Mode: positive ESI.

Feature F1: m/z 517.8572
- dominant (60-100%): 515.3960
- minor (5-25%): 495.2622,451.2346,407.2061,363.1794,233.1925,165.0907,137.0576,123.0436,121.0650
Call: Formula: undetermined. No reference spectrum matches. It comes off at 473 s.

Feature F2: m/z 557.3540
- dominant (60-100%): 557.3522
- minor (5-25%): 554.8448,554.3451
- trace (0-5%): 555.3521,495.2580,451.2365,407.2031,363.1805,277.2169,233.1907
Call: Formula: undetermined. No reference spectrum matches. It comes off at 456 s.

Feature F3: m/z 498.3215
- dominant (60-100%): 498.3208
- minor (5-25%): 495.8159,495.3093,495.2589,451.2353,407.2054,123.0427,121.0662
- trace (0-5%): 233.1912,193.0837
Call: Formula: undetermined. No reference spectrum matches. It comes off at 475 s.

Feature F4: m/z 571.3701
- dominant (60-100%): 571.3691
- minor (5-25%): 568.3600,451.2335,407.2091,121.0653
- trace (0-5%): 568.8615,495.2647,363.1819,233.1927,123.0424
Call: By mass alone: 121.0653 C8H9O+. Formula: undetermined. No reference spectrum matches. It comes off at 482 s.

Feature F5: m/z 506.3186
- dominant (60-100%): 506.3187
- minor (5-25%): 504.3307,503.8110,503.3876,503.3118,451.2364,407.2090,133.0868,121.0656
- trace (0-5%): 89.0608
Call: By mass alone: 133.0868 C6H13O3+, 121.0656 C8H9O+, 89.0608 C4H9O2+. Commonly read as 133.0868 (polyethylene glycol unit), 89.0608 (polyethylene glycol unit), though other structures fit. Formula: undetermined. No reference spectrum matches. It comes off at 446 s.

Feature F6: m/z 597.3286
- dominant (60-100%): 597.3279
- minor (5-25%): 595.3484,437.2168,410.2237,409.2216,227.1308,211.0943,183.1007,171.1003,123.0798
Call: Ion formula probably C29H50NaO11+. A better scan would help confirm this. (p = 0.63). It comes off at 344 s.
Peaks: 597.3279 C29H50NaO11+ precursor; 437.2168 C21H34NaO8+ (loss of C8H16O3); 211.0943 C9H16NaO4+; 183.1007 C10H15O3+; 123.0798 C8H11O+

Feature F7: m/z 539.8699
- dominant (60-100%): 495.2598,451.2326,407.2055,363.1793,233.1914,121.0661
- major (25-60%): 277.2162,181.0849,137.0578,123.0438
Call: Formula: undetermined. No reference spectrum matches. It comes off at 471 s.

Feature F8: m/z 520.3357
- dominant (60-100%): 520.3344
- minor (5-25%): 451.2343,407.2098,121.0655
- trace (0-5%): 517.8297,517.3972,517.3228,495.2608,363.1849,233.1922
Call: By mass alone: 121.0655 C8H9O+. Formula: undetermined. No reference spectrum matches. It comes off at 474 s.

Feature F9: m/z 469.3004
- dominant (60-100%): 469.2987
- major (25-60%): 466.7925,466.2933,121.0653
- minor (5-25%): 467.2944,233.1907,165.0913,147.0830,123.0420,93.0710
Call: By mass alone: 121.0653 C8H9O+. Formula: undetermined. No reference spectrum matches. It comes off at 462 s.

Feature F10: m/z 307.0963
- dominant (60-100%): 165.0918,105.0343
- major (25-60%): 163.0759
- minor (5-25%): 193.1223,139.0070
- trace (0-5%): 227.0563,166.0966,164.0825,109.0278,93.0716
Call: Likely CC(COC(=O)c1ccccc1)OC(=O)c1ccccc1 (C17H16O4, [M+Na]+). (p = 0.73). It comes off at 385 s.
Candidates for C17H16O4 [M+Na]+, with the chance of each: CC(COC(=O)c1ccccc1)OC(=O)c1ccccc1 (73%); none of these (27%)
Peaks: 165.0918 C10H13O2+ (loss of C7H3NaO2); 163.0759 C10H11O2+ (loss of C7H5NaO2); 109.0278 C6H5O2+ (loss of C11H11NaO2); 105.0343 C7H5O+ benzoyl

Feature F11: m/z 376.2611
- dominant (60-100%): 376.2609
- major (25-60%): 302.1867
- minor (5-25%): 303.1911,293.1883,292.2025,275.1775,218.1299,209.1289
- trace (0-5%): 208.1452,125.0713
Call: Likely CC(C)(C)C(=O)Nc1cc(NC(=O)C(C)(C)C)cc(NC(=O)C(C)(C)C)c1 (C21H33N3O3, [M+H]+). (p = 0.70). It comes off at 333 s.
Candidates for C21H33N3O3 [M+H]+, with the chance of each: CC(C)(C)C(=O)Nc1cc(NC(=O)C(C)(C)C)cc(NC(=O)C(C)(C)C)c1 (70%); none of these (30%)
Peaks: 376.2609 C21H34N3O3+ precursor; 302.1867 C17H24N3O2+ (loss of C4H10O); 292.2025 C16H26N3O2+ (loss of C5H8O); 209.1289 C11H17N2O2+ (loss of C10H17NO); 208.1452 C11H18N3O+ (loss of C10H16O2); 125.0713 C6H9N2O+

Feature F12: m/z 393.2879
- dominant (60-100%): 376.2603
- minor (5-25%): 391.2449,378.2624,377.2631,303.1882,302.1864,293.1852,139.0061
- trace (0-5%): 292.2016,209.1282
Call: Tentatively CC(C)(C)C(=O)Nc1cc(NC(=O)C(C)(C)C)cc(NC(=O)C(C)(C)C)c1 (C21H33N3O3, [M+NH4]+). (p = 0.65). It comes off at 335 s.
Candidates for C21H33N3O3 [M+NH4]+, with the chance of each: CC(C)(C)C(=O)Nc1cc(NC(=O)C(C)(C)C)cc(NC(=O)C(C)(C)C)c1 (65%); N-[3,5-bis(2-methylbutanoylamino)phenyl]-2-methylbutanamide, CCC(C)C(=O)Nc1cc(NC(=O)C(C)CC)cc(NC(=O)C(C)CC)c1 (5%); none of these (30%)
Peaks: 376.2603 C21H34N3O3+ (loss of NH3); 293.1852 C16H25N2O3+ (loss of C5H12N2); 292.2016 C16H26N3O2+ (loss of C5H11NO); 209.1282 C11H17N2O2+ (loss of C10H20N2O)

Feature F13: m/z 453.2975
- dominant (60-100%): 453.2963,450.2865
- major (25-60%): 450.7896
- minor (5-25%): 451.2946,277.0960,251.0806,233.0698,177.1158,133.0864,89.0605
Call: By mass alone: 133.0864 C6H13O3+, 89.0605 C4H9O2+. Commonly read as 133.0864 (polyethylene glycol unit), 89.0605 (polyethylene glycol unit), though other structures fit. Formula: undetermined. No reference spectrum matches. It comes off at 427 s.

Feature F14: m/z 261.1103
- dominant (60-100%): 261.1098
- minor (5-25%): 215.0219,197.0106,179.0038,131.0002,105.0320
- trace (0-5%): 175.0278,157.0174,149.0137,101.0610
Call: The ion is C13H18NaO4+. This ion alone may not settle the call. It comes off at 271 s.

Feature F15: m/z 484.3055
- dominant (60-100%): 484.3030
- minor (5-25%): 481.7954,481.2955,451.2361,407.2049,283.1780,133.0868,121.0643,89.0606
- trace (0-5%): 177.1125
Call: By mass alone: 133.0868 C6H13O3+, 89.0606 C4H9O2+. Commonly read as 133.0868 (polyethylene glycol unit), 89.0606 (polyethylene glycol unit), though other structures fit. Formula: undetermined. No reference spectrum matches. It comes off at 448 s.

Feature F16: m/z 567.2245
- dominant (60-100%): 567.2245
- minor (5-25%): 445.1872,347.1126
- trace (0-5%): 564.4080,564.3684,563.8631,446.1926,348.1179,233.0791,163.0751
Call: Ion formula probably C29H36NaO10+. A better scan would help confirm this. (p = 0.87). It comes off at 421 s.
Peaks: 567.2245 C29H36NaO10+ precursor; 445.1872 C24H29O8+ (loss of C5H7NaO2); 347.1126 C18H19O7+; 233.0791 C11H14NaO4+; 163.0751 C10H11O2+

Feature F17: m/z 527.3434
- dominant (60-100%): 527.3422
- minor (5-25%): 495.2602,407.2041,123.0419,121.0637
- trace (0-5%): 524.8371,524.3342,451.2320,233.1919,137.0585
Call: Formula: undetermined. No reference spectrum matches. It comes off at 487 s.

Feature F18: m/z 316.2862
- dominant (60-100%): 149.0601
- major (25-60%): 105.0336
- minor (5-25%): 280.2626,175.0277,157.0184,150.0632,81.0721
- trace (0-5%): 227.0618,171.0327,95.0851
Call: Ion formula probably C18H38NO3+. It comes off at 336 s.

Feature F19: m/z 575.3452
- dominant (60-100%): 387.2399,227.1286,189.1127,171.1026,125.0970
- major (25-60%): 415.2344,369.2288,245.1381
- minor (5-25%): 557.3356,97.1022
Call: Ion formula probably C29H51O11+. It comes off at 343 s.
Peaks: 557.3356 C29H49O10+ (loss of H2O); 415.2344 C21H35O8+ (loss of C8H16O3); 387.2399 C20H35O7+ (loss of C9H16O4); 369.2288 C20H33O6+; 245.1381 C12H21O5+; 227.1286 C12H19O4+; 189.1127 C9H17O4+; 171.1026 C9H15O3+; 125.0970 C8H13O+; 97.1022 C7H13+

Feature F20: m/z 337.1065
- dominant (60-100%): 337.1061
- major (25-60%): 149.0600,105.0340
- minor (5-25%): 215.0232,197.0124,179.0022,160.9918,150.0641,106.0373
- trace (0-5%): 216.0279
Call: Likely Diethylene glycol dibenzoate, O=C(OCCOCCOC(=O)c1ccccc1)c1ccccc1 (C18H18O5, [M+Na]+). It comes off at 357 s.

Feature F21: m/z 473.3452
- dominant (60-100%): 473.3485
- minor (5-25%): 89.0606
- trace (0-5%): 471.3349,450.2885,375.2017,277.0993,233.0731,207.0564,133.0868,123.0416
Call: Ion formula probably C24H50NaO7+. This ion alone may not settle the call. It comes off at 428 s.

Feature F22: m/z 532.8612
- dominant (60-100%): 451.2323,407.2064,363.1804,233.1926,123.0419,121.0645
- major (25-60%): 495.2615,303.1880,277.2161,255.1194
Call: Formula: undetermined. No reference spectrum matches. It comes off at 458 s.

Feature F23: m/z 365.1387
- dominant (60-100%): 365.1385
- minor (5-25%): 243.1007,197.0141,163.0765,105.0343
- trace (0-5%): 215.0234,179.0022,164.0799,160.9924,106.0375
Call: Tentatively Di(propylene glycol) dibenzoate, CC(COCC(C)OC(=O)c1ccccc1)OC(=O)c1ccccc1 (C20H22O5, [M+Na]+). (p = 0.55). It comes off at 403 s.
Candidates for C20H22O5 [M+Na]+, with the chance of each: Di(propylene glycol) dibenzoate, CC(COCC(C)OC(=O)c1ccccc1)OC(=O)c1ccccc1 (55%); 2-(2-benzoyloxypropoxy)propyl benzoate, CC(COC(=O)c1ccccc1)OCC(C)OC(=O)c1ccccc1 (16%); 2-(1-benzoyloxypropan-2-yloxy)propyl benzoate, CC(COC(=O)c1ccccc1)OC(C)COC(=O)c1ccccc1 (7%); none of these (22%)
Peaks: 365.1385 C20H22NaO5+ precursor; 105.0343 C7H5O+

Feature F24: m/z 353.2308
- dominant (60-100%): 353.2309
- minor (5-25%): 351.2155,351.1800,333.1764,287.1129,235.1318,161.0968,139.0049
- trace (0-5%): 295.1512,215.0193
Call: The ion is C20H33O5+. A better scan would help confirm this. It comes off at 281 s.

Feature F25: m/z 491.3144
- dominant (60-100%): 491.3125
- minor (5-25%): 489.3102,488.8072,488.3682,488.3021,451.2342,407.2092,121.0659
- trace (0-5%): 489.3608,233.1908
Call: Formula: undetermined. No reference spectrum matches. It comes off at 461 s.

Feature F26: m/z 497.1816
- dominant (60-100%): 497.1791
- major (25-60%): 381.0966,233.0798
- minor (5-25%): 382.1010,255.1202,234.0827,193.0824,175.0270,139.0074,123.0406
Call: C25H30NaO9+; most likely C25H30O9 as [M+Na]+. No structure assigned. (p = 0.85). It comes off at 340 s.
Peaks: 497.1791 C25H30NaO9+ precursor; 381.0966 C19H18NaO7+ (loss of C6H12O2); 255.1202 C11H20NaO5+; 193.0824 C9H14NaO3+

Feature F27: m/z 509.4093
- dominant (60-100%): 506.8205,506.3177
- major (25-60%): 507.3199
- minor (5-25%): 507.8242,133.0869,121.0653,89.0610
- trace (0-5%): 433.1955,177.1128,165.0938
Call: By mass alone: 133.0869 C6H13O3+, 121.0653 C8H9O+. Commonly read as 133.0869 (polyethylene glycol unit), though other structures fit. Formula: undetermined. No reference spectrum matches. It comes off at 445 s.

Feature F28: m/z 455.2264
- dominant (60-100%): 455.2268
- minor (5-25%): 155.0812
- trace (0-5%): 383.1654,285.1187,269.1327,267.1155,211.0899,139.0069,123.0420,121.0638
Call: Ion formula probably C21H36NaO9+. A better scan would help confirm this. It comes off at 293 s.

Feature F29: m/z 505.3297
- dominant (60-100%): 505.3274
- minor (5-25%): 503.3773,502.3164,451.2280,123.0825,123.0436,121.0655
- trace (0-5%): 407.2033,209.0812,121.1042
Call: By mass alone: 121.0655 C8H9O+. Formula: undetermined. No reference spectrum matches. It comes off at 490 s.

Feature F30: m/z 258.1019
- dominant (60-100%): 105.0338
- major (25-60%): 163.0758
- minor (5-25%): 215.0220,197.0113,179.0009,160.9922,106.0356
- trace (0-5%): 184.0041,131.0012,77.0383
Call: Probably not a sample metabolite as such: calcium adduct ion, CaC10H20NO4+. (p = 0.52). It comes off at 272 s.

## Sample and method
Organism: Homo sapiens
Instrument: maXis
Sample metadata: method: C18 RP-UHPLC, positive mode, Bruker maXis; clinical group: preterm infant; material: milk feed
Data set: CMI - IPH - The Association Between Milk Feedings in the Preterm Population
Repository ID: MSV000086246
